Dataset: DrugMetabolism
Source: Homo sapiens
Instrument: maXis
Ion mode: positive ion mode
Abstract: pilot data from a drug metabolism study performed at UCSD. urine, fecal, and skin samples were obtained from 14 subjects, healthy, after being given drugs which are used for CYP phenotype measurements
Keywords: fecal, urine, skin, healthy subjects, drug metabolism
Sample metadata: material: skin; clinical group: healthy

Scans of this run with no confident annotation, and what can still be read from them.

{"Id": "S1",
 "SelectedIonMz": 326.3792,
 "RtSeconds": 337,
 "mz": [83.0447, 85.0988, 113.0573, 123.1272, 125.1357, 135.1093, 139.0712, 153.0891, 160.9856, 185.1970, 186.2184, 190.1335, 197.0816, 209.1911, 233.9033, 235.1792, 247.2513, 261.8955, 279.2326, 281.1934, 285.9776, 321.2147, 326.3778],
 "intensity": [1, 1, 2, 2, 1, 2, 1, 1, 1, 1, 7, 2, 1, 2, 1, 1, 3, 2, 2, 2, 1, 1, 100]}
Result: Ion formula probably C22H48N+.

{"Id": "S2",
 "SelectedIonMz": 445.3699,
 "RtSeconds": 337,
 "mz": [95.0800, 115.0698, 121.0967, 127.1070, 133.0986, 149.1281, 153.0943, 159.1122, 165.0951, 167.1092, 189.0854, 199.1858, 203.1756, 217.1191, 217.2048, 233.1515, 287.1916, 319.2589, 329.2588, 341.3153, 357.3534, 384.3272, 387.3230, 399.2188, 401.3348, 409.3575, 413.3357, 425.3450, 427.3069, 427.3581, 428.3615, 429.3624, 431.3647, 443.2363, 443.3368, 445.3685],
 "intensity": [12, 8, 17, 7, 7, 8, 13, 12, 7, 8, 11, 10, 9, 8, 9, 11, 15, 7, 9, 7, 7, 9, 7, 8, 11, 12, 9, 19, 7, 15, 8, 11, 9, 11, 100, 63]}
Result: Ion formula probably C29H49O3+. This scan alone may not settle the call. Some main peaks are unassigned, so the spectrum may be mixed.

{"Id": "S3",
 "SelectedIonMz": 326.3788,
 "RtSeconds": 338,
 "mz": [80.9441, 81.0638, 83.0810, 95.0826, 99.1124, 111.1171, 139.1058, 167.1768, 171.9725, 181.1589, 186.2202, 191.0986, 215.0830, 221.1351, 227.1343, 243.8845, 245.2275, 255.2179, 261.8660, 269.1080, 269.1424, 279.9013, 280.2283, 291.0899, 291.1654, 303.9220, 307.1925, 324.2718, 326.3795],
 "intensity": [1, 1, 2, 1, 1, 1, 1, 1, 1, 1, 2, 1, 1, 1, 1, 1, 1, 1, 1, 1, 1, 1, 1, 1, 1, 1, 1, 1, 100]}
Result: Composition C22H48N+; not identified further. This scan alone may not settle the call.

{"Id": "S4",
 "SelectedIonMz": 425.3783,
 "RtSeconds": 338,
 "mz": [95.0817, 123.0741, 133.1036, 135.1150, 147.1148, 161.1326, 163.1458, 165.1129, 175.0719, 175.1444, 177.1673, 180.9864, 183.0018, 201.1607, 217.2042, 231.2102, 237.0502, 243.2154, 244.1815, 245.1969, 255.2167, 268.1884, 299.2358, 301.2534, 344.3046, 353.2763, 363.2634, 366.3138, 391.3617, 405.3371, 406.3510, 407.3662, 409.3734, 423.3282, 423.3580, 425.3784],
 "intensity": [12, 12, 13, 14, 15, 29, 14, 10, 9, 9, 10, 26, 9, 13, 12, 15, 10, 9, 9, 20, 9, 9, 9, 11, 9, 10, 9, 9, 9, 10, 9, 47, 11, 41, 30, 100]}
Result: Ion formula probably C30H49O+.

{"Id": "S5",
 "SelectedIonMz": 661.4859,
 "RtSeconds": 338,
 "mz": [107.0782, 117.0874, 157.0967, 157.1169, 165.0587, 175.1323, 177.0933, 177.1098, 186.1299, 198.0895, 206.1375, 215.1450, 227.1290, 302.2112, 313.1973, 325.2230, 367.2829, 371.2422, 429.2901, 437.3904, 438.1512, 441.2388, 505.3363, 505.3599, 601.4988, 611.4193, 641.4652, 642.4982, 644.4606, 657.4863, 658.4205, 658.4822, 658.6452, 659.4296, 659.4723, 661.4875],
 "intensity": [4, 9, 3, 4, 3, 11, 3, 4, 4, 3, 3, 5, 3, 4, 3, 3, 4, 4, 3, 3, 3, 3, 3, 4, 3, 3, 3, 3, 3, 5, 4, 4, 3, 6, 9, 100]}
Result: Composition C34H70NaO10+; not identified further. This ion alone may not settle the call.

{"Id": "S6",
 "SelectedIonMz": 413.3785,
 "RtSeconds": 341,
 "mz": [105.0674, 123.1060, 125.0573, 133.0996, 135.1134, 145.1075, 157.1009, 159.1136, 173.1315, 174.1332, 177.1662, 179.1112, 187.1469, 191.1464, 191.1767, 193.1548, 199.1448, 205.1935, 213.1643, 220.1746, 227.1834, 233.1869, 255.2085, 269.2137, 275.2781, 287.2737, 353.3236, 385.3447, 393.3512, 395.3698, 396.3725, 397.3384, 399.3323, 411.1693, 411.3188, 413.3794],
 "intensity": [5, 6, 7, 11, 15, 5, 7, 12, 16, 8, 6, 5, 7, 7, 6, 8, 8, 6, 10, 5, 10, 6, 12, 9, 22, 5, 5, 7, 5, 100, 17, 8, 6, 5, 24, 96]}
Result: Ion formula probably C29H49O+.

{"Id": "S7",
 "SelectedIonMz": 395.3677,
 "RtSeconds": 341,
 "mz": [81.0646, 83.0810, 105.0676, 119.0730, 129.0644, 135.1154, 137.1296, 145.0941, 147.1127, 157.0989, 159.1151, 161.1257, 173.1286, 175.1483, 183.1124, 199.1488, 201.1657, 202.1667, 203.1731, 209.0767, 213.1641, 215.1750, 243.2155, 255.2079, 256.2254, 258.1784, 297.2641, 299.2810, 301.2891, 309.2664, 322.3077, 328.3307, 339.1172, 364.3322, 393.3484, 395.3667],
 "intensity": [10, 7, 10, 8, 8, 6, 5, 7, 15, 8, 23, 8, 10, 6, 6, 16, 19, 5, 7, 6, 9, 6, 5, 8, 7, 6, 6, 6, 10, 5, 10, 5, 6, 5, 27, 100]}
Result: Ion formula probably C29H47+.

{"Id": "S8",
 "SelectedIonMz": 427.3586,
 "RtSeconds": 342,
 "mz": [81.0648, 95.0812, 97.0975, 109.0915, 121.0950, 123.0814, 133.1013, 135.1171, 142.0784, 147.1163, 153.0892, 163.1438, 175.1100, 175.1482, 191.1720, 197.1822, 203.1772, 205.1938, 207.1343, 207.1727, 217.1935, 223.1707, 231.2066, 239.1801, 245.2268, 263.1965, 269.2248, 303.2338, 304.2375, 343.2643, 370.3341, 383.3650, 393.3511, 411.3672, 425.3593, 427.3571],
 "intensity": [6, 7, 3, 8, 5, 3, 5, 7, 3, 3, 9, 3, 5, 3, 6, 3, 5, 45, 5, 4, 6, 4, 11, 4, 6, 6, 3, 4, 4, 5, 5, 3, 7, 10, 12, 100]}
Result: Ion formula probably C29H47O2+. This scan alone may not settle the call. Estimated probability 0.86.
Possible structures for C29H46O2 [M+H]+ (probability): CC(C)=CC(=O)CC(C)C1CCC2C3CC=C4C(C)(C)C(O)CCC4(C)C3CCC12C, p=15%; CCC(CCC(C)C1CCC2C3CCC4CC=CCC4(C)C3CCC12C)=C(C)C(=O)O, p=9%; none of these, p=76%
Peak formulas, by exact mass: 123.0814 = C8H11O+; 133.1013 = C10H13+; 135.1171 = C10H15+; 147.1163 = C11H15+; 153.0892 = C9H13O2+; 175.1100 = C12H15O+; 175.1482 = C13H19+; 203.1772 = C15H23+; 205.1938 = C15H25+; 207.1727 = C14H23O+; 217.1935 = C16H25+; 239.1801 = C18H23+; 245.2268 = C18H29+; 269.2248 = C20H29+; 343.2643 = C23H35O2+; 383.3650 = C28H47+; 427.3571 = C29H47O2+ (precursor)

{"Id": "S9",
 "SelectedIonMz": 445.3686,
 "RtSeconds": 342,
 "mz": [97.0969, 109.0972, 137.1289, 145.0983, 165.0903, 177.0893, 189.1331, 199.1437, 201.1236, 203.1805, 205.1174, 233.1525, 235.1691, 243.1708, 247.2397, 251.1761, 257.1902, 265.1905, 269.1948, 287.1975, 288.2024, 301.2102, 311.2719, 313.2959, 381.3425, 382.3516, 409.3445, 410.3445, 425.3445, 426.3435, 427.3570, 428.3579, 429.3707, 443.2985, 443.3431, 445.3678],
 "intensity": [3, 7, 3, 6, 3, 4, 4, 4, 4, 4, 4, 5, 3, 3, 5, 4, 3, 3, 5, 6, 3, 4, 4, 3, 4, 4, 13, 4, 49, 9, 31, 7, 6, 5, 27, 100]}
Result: Ion formula probably C29H49O3+.

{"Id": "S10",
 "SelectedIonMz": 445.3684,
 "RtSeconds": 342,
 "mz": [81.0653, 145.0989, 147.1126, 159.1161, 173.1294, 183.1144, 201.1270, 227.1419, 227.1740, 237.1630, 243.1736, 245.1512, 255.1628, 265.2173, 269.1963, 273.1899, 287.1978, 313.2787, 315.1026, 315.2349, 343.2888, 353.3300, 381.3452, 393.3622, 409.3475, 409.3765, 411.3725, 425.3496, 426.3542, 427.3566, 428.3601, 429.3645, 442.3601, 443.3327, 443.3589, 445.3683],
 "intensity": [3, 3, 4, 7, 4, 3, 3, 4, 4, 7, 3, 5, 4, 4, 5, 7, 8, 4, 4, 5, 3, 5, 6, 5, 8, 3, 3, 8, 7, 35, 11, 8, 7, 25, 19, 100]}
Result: Ion formula probably C29H49O3+.

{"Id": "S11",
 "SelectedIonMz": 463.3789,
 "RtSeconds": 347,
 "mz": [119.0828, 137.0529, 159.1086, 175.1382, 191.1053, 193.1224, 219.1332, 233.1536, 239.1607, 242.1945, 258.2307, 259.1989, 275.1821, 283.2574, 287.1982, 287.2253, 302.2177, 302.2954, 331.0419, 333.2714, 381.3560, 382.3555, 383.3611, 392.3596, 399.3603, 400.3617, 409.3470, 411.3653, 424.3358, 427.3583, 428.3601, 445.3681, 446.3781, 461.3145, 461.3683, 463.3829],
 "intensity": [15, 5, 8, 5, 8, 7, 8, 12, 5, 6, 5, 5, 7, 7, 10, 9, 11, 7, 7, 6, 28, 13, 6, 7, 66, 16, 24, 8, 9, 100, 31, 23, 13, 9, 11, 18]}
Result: Ion formula probably C29H51O4+. Estimated probability 0.83.
Peak formulas, by exact mass: 191.1053 = C12H15O2+; 193.1224 = C12H17O2+; 233.1536 = C15H21O2+; 239.1607 = C14H23O3+; 399.3603 = C28H47O+; 409.3470 = C29H45O+; 427.3583 = C29H47O2+; 445.3681 = C29H49O3+

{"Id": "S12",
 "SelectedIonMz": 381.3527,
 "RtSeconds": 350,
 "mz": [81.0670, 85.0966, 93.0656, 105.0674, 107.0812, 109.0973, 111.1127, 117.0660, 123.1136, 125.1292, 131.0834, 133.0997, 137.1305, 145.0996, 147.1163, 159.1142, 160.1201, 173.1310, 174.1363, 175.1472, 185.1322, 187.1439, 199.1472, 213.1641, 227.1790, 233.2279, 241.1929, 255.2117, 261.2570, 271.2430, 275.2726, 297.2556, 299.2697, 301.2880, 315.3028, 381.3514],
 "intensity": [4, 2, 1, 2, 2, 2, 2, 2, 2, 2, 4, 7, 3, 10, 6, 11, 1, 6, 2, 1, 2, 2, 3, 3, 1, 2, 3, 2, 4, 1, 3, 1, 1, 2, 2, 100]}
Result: Composition C28H45+; not identified further. Estimated probability 0.97.
Peak formulas, by exact mass: 131.0834 = C10H11+; 133.0997 = C10H13+; 137.1305 = C10H17+; 145.0996 = C11H13+; 147.1163 = C11H15+; 173.1310 = C13H17+; 175.1472 = C13H19+; 185.1322 = C14H17+; 199.1472 = C15H19+; 213.1641 = C16H21+; 227.1790 = C17H23+; 241.1929 = C18H25+; 255.2117 = C19H27+; 261.2570 = C19H33+; 271.2430 = C20H31+; 275.2726 = C20H35+; 297.2556 = C22H33+; 299.2697 = C22H35+; 301.2880 = C22H37+; 315.3028 = C23H39+; 381.3514 = C28H45+ (precursor)

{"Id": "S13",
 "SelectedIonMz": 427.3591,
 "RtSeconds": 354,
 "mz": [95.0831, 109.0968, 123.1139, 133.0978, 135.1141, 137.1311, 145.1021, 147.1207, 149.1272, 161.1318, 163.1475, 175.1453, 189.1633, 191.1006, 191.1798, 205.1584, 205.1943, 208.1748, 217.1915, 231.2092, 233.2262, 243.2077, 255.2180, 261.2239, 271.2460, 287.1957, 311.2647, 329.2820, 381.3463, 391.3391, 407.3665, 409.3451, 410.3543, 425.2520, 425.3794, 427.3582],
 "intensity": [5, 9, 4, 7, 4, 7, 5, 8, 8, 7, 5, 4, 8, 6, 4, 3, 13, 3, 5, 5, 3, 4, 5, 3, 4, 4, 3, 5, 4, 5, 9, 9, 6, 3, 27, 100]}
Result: Ion formula probably C29H47O2+.

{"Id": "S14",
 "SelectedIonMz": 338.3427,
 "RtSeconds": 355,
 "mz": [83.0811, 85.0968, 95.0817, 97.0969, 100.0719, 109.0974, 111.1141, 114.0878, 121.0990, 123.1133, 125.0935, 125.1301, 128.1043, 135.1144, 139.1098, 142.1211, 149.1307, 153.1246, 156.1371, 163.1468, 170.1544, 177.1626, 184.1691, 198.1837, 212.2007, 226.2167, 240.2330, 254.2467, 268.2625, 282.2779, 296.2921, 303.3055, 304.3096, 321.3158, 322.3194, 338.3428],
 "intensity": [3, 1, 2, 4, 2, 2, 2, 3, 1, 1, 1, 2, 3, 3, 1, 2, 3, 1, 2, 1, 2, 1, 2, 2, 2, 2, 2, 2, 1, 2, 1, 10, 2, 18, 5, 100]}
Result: A weak lead: FA 22:1 amide, C22H43NO, [M+H]+. Estimated probability 0.51.
Peak formulas, by exact mass: 121.0990 = C9H13+; 139.1098 = C9H15O+; 142.1211 = C8H16NO+; 149.1307 = C11H17+; 156.1371 = C9H18NO+; 163.1468 = C12H19+; 170.1544 = C10H20NO+; 177.1626 = C13H21+; 184.1691 = C11H22NO+; 198.1837 = C12H24NO+; 212.2007 = C13H26NO+; 226.2167 = C14H28NO+; 240.2330 = C15H30NO+; 254.2467 = C16H32NO+; 268.2625 = C17H34NO+; 282.2779 = C18H36NO+; 296.2921 = C19H38NO+; 303.3055 = C22H39+; 321.3158 = C22H41O+; 338.3428 = C22H44NO+ (precursor)

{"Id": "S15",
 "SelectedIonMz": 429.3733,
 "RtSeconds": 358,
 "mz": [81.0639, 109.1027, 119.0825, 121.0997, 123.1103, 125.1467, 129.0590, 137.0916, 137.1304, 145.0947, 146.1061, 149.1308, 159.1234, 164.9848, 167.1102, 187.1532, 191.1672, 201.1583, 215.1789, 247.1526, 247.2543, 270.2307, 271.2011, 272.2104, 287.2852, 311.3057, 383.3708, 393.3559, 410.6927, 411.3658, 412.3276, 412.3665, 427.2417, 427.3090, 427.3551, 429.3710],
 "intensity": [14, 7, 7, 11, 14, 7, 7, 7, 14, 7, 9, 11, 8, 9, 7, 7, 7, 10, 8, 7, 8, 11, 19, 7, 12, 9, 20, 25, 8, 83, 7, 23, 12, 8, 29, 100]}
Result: Ion formula probably C29H49O2+.
